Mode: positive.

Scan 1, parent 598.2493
73.0290:88 "C3H5O2+"
85.0289:50 "C4H5O2+"
91.0547:1000 "C7H7+"
97.0287:86 "C5H5O2+"
115.0394:164 "C5H7O3+"
151.0393:193 "C8H7O3+"
241.0853:94 "C15H13O3+"
259.0968:279 "C15H15O4+"
334.6622:80
334.6956:56
What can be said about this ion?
C28H40NO13+; most likely C28H36O13 as [M+NH4]+. No structure assigned. (p = 0.83). Elutes at 5.3 min.

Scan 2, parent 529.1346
139.0390:1000 "C7H7O3+"
163.0390:288 "C9H7O3+"
181.0495:141 "C9H9O4+"
231.0288:882 "C12H7O5+"
305.0291:316 "C14H9O8+"
363.0502:150 "C20H11O7+"
391.0448:146
409.0552:138 "C21H13O9+"
437.0501:160
455.0608:357 "C22H15O11+ (C4H10O lost)"
What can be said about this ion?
C26H25O12+; most likely C26H24O12 as [M+H]+. No structure assigned. (p = 0.77). Elutes at 6.4 min.

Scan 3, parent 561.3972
177.0883:1000
193.1197:154
207.0989:500
223.1301:273
253.1406:278
295.1878:297
325.1982:176
371.2398:308 "C18H36NaO6+"
413.2882:71 "C21H42NaO6+"
Annotation?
Best ion formula, uncertain: C28H58NaO9+. This ion alone may not settle the call. (p = 0.69). Elutes at 8.0 min.

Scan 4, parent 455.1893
201.0366:20 "C6H10NaO6+"
227.0542:20 "C10H11O6+"
243.0477:104 "C8H12NaO7+"
287.0373:367 "C9H12NaO9+"
289.0519:21 "C9H14NaO9+"
334.7027:49
369.1902:64
411.1992:384 "C19H32NaO8+ (CO2 lost)"
455.1888:1000 "C20H32NaO10+ (precursor)"
Best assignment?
C20H32NaO10+; most likely C20H32O10 as [M+Na]+. No structure assigned. (p = 0.83). Elutes at 5.7 min.

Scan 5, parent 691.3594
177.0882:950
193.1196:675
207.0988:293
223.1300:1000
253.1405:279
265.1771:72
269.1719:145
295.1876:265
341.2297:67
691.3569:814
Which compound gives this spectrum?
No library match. Formula candidates: C42H52NaO7+ (score 0.09, explains 100%). Elutes at 8.3 min.

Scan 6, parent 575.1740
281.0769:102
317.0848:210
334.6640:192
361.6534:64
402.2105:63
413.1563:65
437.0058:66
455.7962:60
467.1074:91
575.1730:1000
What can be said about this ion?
Best ion formula, uncertain: C26H32NaO13+. Elutes at 5.4 min.

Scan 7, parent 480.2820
85.0287:241 "C4H5O2+"
87.0446:262 "C4H7O2+"
95.0860:400 "C7H11+"
97.0289:385 "C5H5O2+"
115.0393:864 "C5H7O3+"
133.0496:1000 "C5H9O4+"
150.0760:240 "C5H12NO4+"
169.1586:543 "C11H21O+"
303.0503:319
304.0528:784
What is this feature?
Best ion formula, uncertain: C22H42NO10+. (p = 0.81). Elutes at 6.0 min.

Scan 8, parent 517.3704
177.0883:1000 "C7H9N6+"
193.1198:76 "C8H13N6+"
207.0989:402 "C8H11N6O+"
223.1301:127
253.1406:266
295.1876:114 "C12H27N2O6+"
325.1982:86
367.2452:96
371.2399:240 "C16H31N6O4+"
413.2868:58 "C19H37N6O4+"
Identity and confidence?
Best ion formula, uncertain: C24H49N6O6+. (p = 0.70). Elutes at 8.2 min.
Ranked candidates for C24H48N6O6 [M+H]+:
  CCCCOCN(COC)c1nc(N(COC)COCCCC)nc(N(COC)COCCCC)n1 (16%)
  other (84%)

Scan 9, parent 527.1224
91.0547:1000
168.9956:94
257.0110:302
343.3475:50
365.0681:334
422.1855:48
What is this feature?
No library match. Formula candidates: C23H27O12S+ (score 0.47, explains 75%). Mass differences fit C6H10O5 to 365.0681. Fragments with one fitting formula: 91.0547 C7H7+. Elutes at 5.0 min.

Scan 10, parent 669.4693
98.9845:69
135.0805:31 "C9H11O+"
155.0464:22 "C9H8NaO+"
177.0882:88 "C9H14NaO2+"
309.2069:35 "C18H29O4+"
333.2027:65 "C18H30NaO4+"
335.2196:143 "C18H32NaO4+"
389.2292:23 "C21H34NaO5+"
391.2450:112 "C21H36NaO5+"
669.4703:1000 "C39H66NaO7+ (precursor)"
Best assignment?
Best ion formula, uncertain: C39H66NaO7+. (p = 0.59). Elutes at 8.3 min.

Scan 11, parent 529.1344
139.0390:1000 "C7H7O3+"
163.0389:265 "C9H7O3+"
181.0497:131 "C9H9O4+"
231.0288:802 "C12H7O5+"
305.0288:288 "C14H9O8+"
363.0497:170 "C20H11O7+"
391.0451:128
409.0540:123 "C21H13O9+"
437.0501:158
455.0605:349 "C22H15O11+ (C4H10O lost)"
Identity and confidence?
C26H25O12+; most likely C26H24O12 as [M+H]+. No structure assigned. (p = 0.77). Elutes at 5.4 min.

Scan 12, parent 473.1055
293.1196:124
311.1294:100 "C19H19O4+"
319.0796:70 "C14H16NaO7+"
455.0945:1000 "C21H20NaO10+ (H2O lost)"
473.1063:209 "C21H22NaO11+ (precursor)"
Annotation?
Best ion formula, uncertain: C21H22NaO11+. (p = 0.88). Elutes at 5.3 min.

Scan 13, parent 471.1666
174.9689:115
234.9913:84
239.0721:116
257.0829:151
273.0392:419 "C14H9O6+"
281.0835:149
293.0842:106
383.1156:150
401.1252:1000 "C21H21O8+ (C4H6O lost)"
439.0659:221
Identity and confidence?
Best ion formula, uncertain: C25H27O9+. A better scan would help confirm this. (p = 0.64). Elutes at 5.1 min.

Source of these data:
Source: Rosa carolina
MS platform: Orbitrap Fusion
Setting: botanical garden, adult live plants
Material: leaf
Data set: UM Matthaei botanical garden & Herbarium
Keywords: Plant peptides
